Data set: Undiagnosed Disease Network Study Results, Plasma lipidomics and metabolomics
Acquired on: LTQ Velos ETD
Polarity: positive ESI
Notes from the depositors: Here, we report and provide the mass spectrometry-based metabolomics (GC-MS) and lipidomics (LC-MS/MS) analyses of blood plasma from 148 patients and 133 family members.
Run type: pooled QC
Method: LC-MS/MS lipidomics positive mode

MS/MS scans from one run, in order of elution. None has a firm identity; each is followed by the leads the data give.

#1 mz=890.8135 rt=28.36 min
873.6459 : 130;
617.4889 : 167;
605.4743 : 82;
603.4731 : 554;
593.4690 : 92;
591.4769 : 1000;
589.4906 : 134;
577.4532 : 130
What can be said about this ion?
The ion is C56H108NO6+. This scan alone may not settle the call. Much of the strong signal is not assigned to this ion.

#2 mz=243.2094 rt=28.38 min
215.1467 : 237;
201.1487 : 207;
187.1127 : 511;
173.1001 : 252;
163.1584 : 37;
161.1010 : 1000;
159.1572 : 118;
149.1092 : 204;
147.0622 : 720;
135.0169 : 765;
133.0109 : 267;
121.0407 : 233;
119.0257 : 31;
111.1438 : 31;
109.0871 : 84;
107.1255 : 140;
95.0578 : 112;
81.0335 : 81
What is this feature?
Tentative composition C18H27+. This scan alone may not settle the call. Much of the strong signal is not assigned to this ion.

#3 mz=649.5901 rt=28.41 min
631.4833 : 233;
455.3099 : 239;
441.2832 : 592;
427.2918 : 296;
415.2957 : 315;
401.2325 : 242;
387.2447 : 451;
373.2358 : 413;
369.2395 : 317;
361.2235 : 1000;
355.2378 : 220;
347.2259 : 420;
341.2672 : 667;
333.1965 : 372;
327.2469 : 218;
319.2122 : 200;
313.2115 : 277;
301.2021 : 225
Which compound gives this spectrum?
Tentative composition C45H77O2+. This scan alone may not settle the call. Much of the strong signal is not assigned to this ion.

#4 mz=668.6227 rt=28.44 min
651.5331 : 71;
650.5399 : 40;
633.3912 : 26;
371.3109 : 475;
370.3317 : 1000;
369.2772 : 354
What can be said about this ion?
Tentative composition C45H80NO2+. The selected precursor is its M+2 isotope peak.

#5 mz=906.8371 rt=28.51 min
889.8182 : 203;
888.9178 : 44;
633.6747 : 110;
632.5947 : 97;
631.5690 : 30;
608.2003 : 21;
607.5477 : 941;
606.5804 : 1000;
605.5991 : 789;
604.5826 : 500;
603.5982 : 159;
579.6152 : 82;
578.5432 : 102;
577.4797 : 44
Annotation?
Tentative composition C57H110NO6+. The selected precursor is its M+2 isotope peak.

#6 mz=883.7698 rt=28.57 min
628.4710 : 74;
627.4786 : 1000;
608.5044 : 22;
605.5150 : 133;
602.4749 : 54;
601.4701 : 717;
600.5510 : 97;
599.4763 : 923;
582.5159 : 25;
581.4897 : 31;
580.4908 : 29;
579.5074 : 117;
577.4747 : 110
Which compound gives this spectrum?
The ion is C55H104NaO6+. This scan alone may not settle the call. Much of the strong signal is not assigned to this ion.

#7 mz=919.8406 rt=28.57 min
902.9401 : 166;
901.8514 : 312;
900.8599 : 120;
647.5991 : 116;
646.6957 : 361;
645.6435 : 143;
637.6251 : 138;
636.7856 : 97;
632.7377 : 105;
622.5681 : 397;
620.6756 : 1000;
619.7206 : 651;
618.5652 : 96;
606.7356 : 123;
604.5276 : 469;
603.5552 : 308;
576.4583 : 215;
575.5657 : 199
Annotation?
Tentative composition C57H111N2O6+. This ion alone may not settle the call.

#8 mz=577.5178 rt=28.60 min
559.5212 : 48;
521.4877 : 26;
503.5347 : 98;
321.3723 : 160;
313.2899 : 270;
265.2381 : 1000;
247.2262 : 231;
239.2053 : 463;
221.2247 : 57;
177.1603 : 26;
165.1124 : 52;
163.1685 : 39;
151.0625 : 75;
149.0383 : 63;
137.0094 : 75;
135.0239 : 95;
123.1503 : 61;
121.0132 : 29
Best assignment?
The ion is C37H69O4+. This scan alone may not settle the call.

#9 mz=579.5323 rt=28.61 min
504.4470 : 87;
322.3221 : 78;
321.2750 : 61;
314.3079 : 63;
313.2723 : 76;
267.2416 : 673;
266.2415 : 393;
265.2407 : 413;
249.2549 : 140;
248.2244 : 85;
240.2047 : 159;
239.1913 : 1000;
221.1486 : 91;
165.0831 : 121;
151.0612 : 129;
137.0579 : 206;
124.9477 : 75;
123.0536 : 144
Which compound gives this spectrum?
The ion is C37H71O4+. This scan alone may not settle the call.

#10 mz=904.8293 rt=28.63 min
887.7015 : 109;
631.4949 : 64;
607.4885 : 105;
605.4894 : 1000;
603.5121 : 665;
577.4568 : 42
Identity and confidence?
Tentative composition C57H110NO6+. This scan alone may not settle the call. Much of the strong signal is not assigned to this ion.

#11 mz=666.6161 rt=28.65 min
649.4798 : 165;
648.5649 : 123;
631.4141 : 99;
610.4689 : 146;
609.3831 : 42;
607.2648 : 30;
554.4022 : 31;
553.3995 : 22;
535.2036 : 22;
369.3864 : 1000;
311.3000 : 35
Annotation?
Tentative composition C45H80NO2+. This scan alone may not settle the call. Much of the strong signal is not assigned to this ion.

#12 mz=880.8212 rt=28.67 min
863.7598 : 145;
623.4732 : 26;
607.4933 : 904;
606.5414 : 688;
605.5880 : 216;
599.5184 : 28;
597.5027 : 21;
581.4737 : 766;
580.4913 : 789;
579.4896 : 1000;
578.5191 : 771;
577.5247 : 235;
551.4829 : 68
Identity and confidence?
Tentative composition C55H108NO6+. The selected precursor is its M+2 isotope peak.

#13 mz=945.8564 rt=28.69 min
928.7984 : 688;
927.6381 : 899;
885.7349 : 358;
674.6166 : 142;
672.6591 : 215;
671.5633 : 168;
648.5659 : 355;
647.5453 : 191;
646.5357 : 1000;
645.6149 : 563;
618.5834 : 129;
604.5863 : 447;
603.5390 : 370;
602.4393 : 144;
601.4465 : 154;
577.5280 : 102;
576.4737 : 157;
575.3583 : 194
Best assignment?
Tentative composition C59H113N2O6+. This ion alone may not settle the call.

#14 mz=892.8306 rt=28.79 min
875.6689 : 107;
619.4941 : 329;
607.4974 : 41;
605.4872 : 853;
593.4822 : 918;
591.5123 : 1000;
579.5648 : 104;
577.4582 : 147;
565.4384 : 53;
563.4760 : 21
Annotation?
Tentative composition C56H110NO6+. This scan alone may not settle the call. Much of the strong signal is not assigned to this ion.

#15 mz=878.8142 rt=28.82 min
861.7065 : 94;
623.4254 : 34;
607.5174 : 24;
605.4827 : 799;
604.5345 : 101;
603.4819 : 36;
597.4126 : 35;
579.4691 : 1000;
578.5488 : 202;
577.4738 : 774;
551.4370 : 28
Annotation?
Tentative composition C55H108NO6+. Much of the strong signal is not assigned to this ion.

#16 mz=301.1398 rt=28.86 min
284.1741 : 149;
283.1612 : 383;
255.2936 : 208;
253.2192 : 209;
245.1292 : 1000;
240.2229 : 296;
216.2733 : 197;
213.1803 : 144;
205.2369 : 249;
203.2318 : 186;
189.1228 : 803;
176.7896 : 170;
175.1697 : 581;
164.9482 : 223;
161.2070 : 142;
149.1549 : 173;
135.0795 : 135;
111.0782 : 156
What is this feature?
The ion is C16H22NaO4+. This scan alone may not settle the call.

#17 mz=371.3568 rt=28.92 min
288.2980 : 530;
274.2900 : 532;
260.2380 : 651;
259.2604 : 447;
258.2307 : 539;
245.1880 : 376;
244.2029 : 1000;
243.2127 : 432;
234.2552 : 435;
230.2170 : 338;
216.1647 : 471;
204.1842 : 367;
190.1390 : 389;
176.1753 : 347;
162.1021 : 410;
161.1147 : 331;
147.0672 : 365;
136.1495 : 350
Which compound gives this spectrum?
Tentative composition C27H45+. The selected precursor is its M+2 isotope peak.

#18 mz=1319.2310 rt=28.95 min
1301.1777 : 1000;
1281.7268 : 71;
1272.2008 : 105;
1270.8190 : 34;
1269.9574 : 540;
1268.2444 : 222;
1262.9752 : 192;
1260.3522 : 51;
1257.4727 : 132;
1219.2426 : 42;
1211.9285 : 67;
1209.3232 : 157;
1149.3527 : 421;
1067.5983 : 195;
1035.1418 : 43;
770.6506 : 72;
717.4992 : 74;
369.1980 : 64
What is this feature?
The ion is C90H160NO4+. This ion alone may not settle the call. Much of the strong signal is not assigned to this ion.

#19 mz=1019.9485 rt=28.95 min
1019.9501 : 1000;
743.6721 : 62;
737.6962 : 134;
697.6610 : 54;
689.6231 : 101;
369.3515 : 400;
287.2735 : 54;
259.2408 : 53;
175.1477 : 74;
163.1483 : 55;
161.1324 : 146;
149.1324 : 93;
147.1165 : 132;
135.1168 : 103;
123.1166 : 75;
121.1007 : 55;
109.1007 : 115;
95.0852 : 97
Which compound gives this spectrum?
C72H123O2+; most likely C72H122O2 as [M+H]+. No structure assigned. This scan alone may not settle the call. Estimated probability 0.71.
Ranked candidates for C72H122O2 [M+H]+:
CC(C)CCCC(C)C1CCC2C3CC=C4CC(CCCCCCCCC=CCCCCCCCC(=O)OC5CCC6(C)C(=CCC7C6CCC6(C)C(C(C)CCCC(C)C)CCC76)C5)CCC4(C)C3CCC12C, p=0.25
other, p=0.75
Peaks:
95.0852 C7H11+
109.1007 C8H13+
121.1007 C9H13+
123.1166 C9H15+
135.1168 C10H15+
147.1165 C11H15+
149.1324 C11H17+
161.1324 C12H17+
163.1483 C12H19+
175.1477 C13H19+
259.2408 C19H31+
287.2735 C21H35+
369.3515 C27H45+
689.6231 C48H81O2+
697.6610 C51H85+
737.6962 C54H89+
743.6721 C52H87O2+
1019.9501 C72H123O2+ precursor

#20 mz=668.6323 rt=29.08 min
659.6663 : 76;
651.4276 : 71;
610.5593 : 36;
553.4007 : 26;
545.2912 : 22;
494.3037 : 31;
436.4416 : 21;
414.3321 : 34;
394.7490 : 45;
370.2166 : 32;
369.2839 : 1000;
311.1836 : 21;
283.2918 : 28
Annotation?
Tentative composition C45H82NO2+. This scan alone may not settle the call. Much of the strong signal is not assigned to this ion.

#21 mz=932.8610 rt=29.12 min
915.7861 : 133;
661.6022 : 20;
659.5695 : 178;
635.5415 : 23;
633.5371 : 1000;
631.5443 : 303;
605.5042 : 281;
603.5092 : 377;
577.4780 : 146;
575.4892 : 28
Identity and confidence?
The ion is C59H114NO6+. This scan alone may not settle the call.

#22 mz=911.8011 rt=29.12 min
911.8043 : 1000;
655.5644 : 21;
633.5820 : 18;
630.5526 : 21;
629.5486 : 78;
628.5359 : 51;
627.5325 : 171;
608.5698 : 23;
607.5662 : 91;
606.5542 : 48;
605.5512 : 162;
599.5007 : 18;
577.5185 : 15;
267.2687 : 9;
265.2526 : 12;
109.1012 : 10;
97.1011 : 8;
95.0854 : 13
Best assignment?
C57H108NaO6+; most likely C57H108O6 as [M+Na]+. No structure assigned. Class: Glycerolipids. Estimated probability 0.87.
Peaks:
95.0854 C7H11+
97.1011 C7H13+
109.1012 C8H13+
265.2526 C18H33O+
267.2687 C18H35O+
599.5007 C37H68NaO4+
605.5512 C39H73O4+
607.5662 C39H75O4+
627.5325 C39H72NaO4+
633.5820 C41H77O4+
655.5644 C41H76NaO4+
911.8043 C57H108NaO6+ precursor

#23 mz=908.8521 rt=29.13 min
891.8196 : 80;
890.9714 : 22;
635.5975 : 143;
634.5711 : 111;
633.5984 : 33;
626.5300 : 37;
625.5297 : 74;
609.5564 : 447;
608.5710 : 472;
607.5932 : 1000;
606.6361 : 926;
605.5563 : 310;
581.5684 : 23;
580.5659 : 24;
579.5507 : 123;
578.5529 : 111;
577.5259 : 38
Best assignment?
Tentative composition C57H112NO6+. The selected precursor is its M+2 isotope peak.

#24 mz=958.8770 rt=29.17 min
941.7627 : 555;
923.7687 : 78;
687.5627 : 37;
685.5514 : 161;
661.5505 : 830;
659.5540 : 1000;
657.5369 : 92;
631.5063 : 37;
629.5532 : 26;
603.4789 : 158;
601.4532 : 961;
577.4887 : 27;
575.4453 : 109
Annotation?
Tentative composition C61H116NO6+. This scan alone may not settle the call. Much of the strong signal is not assigned to this ion.

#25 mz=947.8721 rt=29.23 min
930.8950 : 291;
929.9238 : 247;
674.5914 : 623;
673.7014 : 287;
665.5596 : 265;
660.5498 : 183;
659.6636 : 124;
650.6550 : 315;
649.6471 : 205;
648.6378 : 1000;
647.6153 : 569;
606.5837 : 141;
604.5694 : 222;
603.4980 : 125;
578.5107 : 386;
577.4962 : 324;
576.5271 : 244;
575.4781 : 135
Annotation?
Tentative composition C59H115N2O6+. This scan alone may not settle the call.
